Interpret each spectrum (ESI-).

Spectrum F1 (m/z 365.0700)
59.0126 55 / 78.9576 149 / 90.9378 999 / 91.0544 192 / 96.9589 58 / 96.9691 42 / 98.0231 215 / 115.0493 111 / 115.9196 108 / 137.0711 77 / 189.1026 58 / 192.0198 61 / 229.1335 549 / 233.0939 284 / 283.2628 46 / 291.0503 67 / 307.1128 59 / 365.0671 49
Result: By mass alone: 137.0711 C7H9N2O-, 91.0544 C7H7-. No formula scored well. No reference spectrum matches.

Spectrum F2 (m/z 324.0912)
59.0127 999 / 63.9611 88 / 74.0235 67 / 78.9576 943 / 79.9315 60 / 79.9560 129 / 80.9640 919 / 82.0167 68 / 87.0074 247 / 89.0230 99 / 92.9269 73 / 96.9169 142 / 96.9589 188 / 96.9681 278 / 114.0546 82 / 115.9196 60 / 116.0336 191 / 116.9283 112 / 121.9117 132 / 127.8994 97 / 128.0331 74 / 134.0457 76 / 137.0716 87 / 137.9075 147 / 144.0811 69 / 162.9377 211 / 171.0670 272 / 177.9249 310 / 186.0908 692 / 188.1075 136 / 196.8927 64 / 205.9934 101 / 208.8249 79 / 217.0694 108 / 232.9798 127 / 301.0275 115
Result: By mass alone: 144.0811 C10H10N-, 114.0546 C5H8NO2-, 89.0230 C3H5O3-, 87.0074 C3H3O3-, 74.0235 C2H4NO2-, 59.0127 C2H3O2-. No formula scored well. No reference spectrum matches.

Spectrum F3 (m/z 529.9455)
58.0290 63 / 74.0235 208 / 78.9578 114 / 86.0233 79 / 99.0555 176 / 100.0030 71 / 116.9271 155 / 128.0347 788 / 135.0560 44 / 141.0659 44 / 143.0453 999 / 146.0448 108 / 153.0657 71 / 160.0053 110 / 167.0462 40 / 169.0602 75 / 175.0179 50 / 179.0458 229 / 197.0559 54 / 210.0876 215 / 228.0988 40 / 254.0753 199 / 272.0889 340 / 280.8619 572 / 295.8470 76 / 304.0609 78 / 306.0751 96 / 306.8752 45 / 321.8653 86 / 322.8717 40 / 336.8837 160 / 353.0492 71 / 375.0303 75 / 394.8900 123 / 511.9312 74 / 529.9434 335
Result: Likely inorganic or metal-containing ion. This scan alone may not settle the call. Estimated probability 0.78.

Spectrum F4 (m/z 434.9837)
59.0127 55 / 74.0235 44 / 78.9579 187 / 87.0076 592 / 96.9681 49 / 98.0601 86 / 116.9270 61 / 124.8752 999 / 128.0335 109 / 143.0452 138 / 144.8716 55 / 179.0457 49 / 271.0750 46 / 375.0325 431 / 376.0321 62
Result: By mass alone: 143.0452 C5H7N2O3-, 87.0076 C3H3O3-, 59.0127 C2H3O2-. No formula scored well. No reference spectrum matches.

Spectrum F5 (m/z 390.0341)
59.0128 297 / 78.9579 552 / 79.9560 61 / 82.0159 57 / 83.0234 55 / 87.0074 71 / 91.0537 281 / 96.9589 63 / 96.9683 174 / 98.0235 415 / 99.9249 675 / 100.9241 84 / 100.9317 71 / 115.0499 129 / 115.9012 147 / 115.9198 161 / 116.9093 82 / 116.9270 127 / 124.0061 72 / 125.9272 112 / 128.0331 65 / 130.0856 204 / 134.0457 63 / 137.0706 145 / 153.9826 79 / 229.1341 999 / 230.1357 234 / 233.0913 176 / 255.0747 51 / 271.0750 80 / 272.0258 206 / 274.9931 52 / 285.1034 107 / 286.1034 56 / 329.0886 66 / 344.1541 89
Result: By mass alone: 115.0499 C4H7N2O2-, 98.0235 C4H4NO2-, 87.0074 C3H3O3-, 59.0128 C2H3O2-. No formula scored well. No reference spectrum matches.

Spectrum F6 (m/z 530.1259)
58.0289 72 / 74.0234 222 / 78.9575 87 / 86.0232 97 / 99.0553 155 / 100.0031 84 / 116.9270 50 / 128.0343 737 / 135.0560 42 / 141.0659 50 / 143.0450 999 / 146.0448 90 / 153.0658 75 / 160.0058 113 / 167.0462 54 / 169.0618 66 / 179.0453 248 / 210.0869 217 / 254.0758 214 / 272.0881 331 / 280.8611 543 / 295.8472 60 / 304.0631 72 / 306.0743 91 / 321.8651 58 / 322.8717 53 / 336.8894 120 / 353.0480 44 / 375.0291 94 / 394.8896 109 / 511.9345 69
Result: By mass alone: 153.0658 C7H9N2O2-, 143.0450 C5H7N2O3-, 141.0659 C6H9N2O2-, 128.0343 C5H6NO3-, 100.0031 C3H2NO3-, 99.0553 C4H7N2O-, 58.0289 C2H4NO-. No formula scored well. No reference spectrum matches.

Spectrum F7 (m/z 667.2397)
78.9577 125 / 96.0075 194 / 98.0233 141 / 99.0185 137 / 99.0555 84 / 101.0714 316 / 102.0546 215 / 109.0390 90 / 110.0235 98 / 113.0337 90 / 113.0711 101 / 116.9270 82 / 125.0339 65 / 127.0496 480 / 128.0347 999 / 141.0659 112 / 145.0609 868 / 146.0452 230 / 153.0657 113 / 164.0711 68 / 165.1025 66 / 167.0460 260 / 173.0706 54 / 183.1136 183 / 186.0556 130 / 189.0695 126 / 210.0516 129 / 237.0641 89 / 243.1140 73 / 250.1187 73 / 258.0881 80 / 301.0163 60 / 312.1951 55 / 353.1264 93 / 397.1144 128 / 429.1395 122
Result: By mass alone: 165.1025 C9H13N2O-, 153.0657 C7H9N2O2-, 145.0609 C5H9N2O3-, 141.0659 C6H9N2O2-, 128.0347 C5H6NO3-, 127.0496 C5H7N2O2-, 113.0711 C5H9N2O-, 110.0235 C5H4NO2-, 102.0546 C4H8NO2-, 101.0714 C4H9N2O-, 99.0555 C4H7N2O-. No formula scored well. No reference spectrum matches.

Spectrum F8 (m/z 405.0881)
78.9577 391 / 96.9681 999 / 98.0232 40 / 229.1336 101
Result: Likely inorganic or metal-containing ion. Estimated probability 0.80.

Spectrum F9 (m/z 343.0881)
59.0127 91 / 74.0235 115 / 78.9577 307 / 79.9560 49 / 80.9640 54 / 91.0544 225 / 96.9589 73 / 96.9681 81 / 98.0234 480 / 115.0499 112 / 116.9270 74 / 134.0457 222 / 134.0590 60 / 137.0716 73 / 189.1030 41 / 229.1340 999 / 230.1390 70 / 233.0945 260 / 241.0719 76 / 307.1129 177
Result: Ion formula probably C15H20ClN2O3S-. Another ion of the same compound would help confirm this. Estimated probability 0.87.
Fragment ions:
- 233.0945 C9H17N2O3S-
- 137.0716 C7H9N2O-
- 115.0499 C4H7N2O2-
- 98.0234 C4H4NO2-
- 96.9681 CH2ClO3-
- 91.0544 C7H7-
- 78.9577 CClO2-
- 74.0235 C2H4NO2-
- 59.0127 C2H3O2-

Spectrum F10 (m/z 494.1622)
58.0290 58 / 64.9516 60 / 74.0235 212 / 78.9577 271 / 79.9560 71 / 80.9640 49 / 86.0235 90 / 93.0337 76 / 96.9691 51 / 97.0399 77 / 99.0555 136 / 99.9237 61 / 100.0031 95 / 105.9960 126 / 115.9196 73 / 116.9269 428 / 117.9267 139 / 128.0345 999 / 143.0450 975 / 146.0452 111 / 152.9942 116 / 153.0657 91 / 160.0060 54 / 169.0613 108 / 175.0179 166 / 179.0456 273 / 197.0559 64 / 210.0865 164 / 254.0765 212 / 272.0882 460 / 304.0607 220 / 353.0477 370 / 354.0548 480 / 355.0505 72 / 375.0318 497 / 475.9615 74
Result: By mass alone: 153.0657 C7H9N2O2-, 143.0450 C5H7N2O3-, 128.0345 C5H6NO3-, 100.0031 C3H2NO3-, 99.0555 C4H7N2O-, 97.0399 C4H5N2O-, 93.0337 C6H5O-, 86.0235 C3H4NO2-, 74.0235 C2H4NO2-, 58.0290 C2H4NO-. Commonly read as 74.0235 (glycinate), though other structures fit. No formula scored well. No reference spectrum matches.

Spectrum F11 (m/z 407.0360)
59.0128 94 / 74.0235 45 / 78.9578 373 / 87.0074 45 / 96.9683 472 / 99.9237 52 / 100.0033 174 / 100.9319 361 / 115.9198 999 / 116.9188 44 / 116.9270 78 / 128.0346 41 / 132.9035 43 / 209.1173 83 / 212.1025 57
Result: By mass alone: 100.0033 C3H2NO3-, 59.0128 C2H3O2-. No formula scored well. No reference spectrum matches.

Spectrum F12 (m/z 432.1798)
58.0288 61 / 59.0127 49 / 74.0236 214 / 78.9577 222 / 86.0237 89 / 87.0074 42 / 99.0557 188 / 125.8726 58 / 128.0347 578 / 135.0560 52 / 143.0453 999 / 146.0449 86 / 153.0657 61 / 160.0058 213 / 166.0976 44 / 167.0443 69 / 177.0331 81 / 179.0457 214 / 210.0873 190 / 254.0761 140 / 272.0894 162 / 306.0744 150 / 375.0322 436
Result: [M-H]- of C18H31N3O7S; a weak lead is CCCCCC(CC=O)SCC(NC(=O)CCC(N)C(=O)O)C(=O)NCC(=O)O or something close to it. Likely class: Carboxylic acids and derivatives. Estimated probability 0.50.
Structure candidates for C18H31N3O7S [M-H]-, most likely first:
- CCCCCC(CC=O)SCC(NC(=O)CCC(N)C(=O)O)C(=O)NCC(=O)O: 26%
- none of these: 74%
Fragment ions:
- 306.0744 C10H16N3O6S-
- 272.0894 C7H18N3O6S-
- 254.0761 C10H12N3O5-
- 210.0873 C9H12N3O3-
- 179.0457 C8H7N2O3-
- 167.0443 C7H7N2O3-
- 166.0976 C8H12N3O-
- 160.0058 C5H6NO3S-
- 153.0657 C7H9N2O2-
- 146.0449 C5H8NO4-
- 143.0453 C5H7N2O3-
- 135.0560 C7H7N2O-
- 128.0347 C5H6NO3-
- 99.0557 C4H7N2O-
- 87.0074 C3H3O3-
- 86.0237 C3H4NO2-
- 74.0236 C2H4NO2-
- 59.0127 C2H3O2-
- 58.0288 C2H4NO-

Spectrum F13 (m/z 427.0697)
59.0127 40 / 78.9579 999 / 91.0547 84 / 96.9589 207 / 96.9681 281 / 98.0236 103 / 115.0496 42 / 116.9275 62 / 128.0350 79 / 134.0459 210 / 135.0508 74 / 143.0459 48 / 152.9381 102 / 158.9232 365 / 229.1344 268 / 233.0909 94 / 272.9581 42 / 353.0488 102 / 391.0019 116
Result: By mass alone: 128.0350 C5H6NO3-, 98.0236 C4H4NO2-, 91.0547 C7H7-. No formula scored well. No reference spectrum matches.

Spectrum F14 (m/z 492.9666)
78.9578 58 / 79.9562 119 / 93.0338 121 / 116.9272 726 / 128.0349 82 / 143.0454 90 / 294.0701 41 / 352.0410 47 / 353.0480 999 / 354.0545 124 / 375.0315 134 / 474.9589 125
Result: By mass alone: 143.0454 C5H7N2O3-, 128.0349 C5H6NO3-, 93.0338 C6H5O-. No formula scored well. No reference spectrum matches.

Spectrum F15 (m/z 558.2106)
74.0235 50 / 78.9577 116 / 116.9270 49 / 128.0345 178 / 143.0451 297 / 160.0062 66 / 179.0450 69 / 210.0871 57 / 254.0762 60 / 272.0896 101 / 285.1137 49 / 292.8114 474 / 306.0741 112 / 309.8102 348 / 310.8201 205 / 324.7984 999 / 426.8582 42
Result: By mass alone: 143.0451 C5H7N2O3-, 128.0345 C5H6NO3-, 74.0235 C2H4NO2-. No formula scored well. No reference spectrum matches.

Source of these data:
Study organism: Rattus norvegicus
Instrument: Thermo Q Exactive HF-X Orbitrap
This injection: method: negative ion mode, reversed phase HSS T3; material: Rat H9C2 cell line; chromatography: Reversed phase; ACQUITY UPLC HSS T3 (100 x 2.1mm,1.8um)
Study: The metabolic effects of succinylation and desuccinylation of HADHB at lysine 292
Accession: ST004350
